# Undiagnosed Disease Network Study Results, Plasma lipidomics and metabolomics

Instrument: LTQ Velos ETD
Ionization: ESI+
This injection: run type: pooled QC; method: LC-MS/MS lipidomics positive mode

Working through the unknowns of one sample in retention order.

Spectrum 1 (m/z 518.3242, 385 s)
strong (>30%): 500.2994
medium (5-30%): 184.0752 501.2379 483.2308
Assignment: Best ion formula, uncertain: C26H49NO7P+. Some main peaks are unassigned, so the spectrum may be mixed.

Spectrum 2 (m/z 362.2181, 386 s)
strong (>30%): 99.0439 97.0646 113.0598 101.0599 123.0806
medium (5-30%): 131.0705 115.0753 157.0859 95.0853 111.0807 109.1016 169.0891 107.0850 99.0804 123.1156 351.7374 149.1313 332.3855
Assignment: Likely formula C17H28O7 ([M+NH4]+, ion C17H32NO7+). (p = 0.79).
Peak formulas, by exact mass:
- 95.0853: C7H11+
- 97.0646: C6H9O+
- 99.0439: C5H7O2+
- 99.0804: C6H11O+
- 101.0599: C5H9O2+
- 107.0850: C8H11+
- 109.1016: C8H13+
- 111.0807: C7H11O+
- 113.0598: C6H9O2+
- 115.0753: C6H11O2+
- 123.0806: C8H11O+
- 131.0705: C6H11O3+
- 157.0859: C8H13O3+
- 169.0891: C12H11N+•

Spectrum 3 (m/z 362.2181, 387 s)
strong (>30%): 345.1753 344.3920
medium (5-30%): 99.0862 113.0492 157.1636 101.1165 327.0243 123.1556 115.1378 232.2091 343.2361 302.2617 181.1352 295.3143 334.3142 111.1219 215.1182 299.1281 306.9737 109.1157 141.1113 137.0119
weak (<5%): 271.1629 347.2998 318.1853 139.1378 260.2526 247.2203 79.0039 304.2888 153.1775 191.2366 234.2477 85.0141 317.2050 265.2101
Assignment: Composition C17H32NO7+; not identified further. A better scan would help confirm this.

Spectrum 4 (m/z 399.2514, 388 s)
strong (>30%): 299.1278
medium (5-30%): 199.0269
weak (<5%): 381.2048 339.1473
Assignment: Composition C18H40O7P+; not identified further. A better scan would help confirm this.

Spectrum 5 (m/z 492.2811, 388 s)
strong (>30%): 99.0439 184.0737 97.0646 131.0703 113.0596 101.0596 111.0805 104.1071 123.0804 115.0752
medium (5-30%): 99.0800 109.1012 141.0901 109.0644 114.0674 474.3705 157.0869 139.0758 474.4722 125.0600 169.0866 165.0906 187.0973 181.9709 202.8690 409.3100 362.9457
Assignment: Low-mass fragments fit 169.0866 C9H13O3+, 139.0758 C8H11O2+, 131.0703 C6H11O3+, 125.0600 C7H9O2+, 123.0804 C8H11O+, 115.0752 C6H11O2+, 113.0596 C6H9O2+, 111.0805 C7H11O+, 109.1012 C8H13+, 104.1071 C5H14NO+, 101.0596 C5H9O2+, 99.0439 C5H7O2+, 97.0646 C6H9O+.

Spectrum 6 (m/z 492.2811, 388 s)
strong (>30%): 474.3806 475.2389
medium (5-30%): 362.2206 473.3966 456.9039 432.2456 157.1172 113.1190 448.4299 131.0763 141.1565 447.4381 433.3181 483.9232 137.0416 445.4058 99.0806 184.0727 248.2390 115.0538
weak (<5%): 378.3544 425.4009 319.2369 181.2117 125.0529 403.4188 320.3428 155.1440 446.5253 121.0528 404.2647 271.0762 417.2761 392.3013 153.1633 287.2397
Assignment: Best ion formula, uncertain: C23H42NO10+. A better scan would help confirm this.

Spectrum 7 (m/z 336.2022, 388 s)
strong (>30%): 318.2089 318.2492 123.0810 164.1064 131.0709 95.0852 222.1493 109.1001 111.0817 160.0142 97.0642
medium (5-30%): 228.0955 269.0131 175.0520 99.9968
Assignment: Best ion formula, uncertain: C15H30NO7+. Another ion of the same compound would help confirm this.

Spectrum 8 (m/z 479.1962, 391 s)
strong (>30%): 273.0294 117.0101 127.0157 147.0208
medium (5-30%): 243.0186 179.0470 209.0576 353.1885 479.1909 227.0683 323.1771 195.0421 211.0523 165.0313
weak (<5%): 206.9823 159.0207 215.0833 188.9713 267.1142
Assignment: Likely formula C21H36O8P2 ([M+H]+, ion C21H37O8P2+). (p = 0.81).
Peak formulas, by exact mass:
- 127.0157: C2H8O4P+
- 147.0208: C5H8O3P+
- 165.0313: C5H10O4P+
- 179.0470: C6H12O4P+
- 195.0421: C6H12O5P+
- 206.9823: C2H9O7P2+
- 209.0576: C7H14O5P+
- 211.0523: C10H12O3P+
- 243.0186: C6H13O6P2+
- 273.0294: C7H15O7P2+
- 323.1771: C18H28O3P+
- 353.1885: C19H30O4P+
- 479.1909: C21H37O8P2+ (precursor)
Possible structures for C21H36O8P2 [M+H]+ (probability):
- COP(=O)(OC)OCC1(CO)COP(Oc2ccc(C(C)(C)C)cc2C(C)(C)C)OC1 (in silico) (0.13)
- none of these (0.87)

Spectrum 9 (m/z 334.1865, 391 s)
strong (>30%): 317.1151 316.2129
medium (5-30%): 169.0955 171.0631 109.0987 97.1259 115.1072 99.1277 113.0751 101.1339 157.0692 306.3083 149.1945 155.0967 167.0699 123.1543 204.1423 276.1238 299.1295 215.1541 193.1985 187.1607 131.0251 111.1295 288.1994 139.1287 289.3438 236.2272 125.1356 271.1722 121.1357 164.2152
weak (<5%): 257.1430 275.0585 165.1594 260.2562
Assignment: Best ion formula, uncertain: C15H28NO7+. A better scan would help confirm this.

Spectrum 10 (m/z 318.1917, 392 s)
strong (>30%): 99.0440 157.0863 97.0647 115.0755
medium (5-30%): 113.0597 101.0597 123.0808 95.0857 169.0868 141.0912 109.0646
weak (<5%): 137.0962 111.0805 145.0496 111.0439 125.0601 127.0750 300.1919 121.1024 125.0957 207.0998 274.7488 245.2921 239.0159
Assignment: Likely formula C15H24O6 ([M+NH4]+, ion C15H28NO6+). (p = 0.88).
Peak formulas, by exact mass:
- 95.0857: C7H11+
- 97.0647: C6H9O+
- 99.0440: C5H7O2+
- 101.0597: C5H9O2+
- 109.0646: C7H9O+
- 111.0805: C7H11O+
- 113.0597: C6H9O2+
- 115.0755: C6H11O2+
- 123.0808: C8H11O+
- 137.0962: C9H13O+
- 141.0912: C8H13O2+
- 145.0496: C6H9O4+
- 157.0863: C8H13O3+
- 169.0868: C9H13O3+
Possible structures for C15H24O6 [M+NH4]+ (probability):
- CC=COC1C(C2COC(C)(C)O2)OC2OC(C)(C)OC21 (0.11)
- none of these (0.89)

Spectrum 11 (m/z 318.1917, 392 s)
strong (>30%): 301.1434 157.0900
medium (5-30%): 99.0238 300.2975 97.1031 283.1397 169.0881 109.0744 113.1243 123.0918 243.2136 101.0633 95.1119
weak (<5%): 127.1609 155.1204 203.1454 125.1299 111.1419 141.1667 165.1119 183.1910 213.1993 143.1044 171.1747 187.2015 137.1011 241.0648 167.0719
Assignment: Best ion formula, uncertain: C15H28NO6+. A better scan would help confirm this. Some main peaks are unassigned, so the spectrum may be mixed.

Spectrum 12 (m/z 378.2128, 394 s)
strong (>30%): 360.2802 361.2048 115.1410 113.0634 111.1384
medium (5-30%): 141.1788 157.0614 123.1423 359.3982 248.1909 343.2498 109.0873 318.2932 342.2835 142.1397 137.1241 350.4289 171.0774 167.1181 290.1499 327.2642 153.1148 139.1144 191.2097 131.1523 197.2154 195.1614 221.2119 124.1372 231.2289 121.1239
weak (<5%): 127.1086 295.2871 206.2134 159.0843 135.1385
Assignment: Low-mass fragments fit 167.1181 C9H15N2O+, 157.0614 C6H9N2O3+.

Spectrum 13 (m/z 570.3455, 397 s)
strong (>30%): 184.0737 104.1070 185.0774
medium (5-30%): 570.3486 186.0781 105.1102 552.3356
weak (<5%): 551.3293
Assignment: Probably LPC 22:6, C30H50NO7P, as [M+H]+. What was isolated is the M+2 isotope of that ion. (p = 0.71)

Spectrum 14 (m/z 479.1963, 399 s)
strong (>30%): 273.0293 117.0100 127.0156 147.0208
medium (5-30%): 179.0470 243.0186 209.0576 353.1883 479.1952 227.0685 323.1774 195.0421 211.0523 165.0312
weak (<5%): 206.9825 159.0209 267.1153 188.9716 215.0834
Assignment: Likely formula C21H36O8P2 ([M+H]+, ion C21H37O8P2+). (p = 0.81).
Peak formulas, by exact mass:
- 127.0156: C2H8O4P+
- 147.0208: C5H8O3P+
- 159.0209: C6H8O3P+
- 165.0312: C5H10O4P+
- 179.0470: C6H12O4P+
- 195.0421: C6H12O5P+
- 206.9825: C2H9O7P2+
- 209.0576: C7H14O5P+
- 211.0523: C10H12O3P+
- 243.0186: C6H13O6P2+
- 273.0293: C7H15O7P2+
- 323.1774: C18H28O3P+
- 353.1883: C19H30O4P+
- 479.1952: C21H37O8P2+ (precursor)
Possible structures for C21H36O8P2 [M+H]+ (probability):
- COP(=O)(OC)OCC1(CO)COP(Oc2ccc(C(C)(C)C)cc2C(C)(C)C)OC1 (in silico) (0.13)
- none of these (0.87)

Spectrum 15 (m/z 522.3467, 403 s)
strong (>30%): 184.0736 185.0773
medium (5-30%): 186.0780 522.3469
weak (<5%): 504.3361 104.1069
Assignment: A weak lead: LPC 18:2, C26H50NO7P, [M+H]+. What was isolated is the M+2 isotope of that ion. (p = 0.68)

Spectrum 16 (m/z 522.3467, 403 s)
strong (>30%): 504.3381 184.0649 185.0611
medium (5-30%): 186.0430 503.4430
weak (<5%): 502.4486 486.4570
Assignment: Best ion formula, uncertain: C26H51NO7P+. What was isolated is the M+2 isotope of that ion.
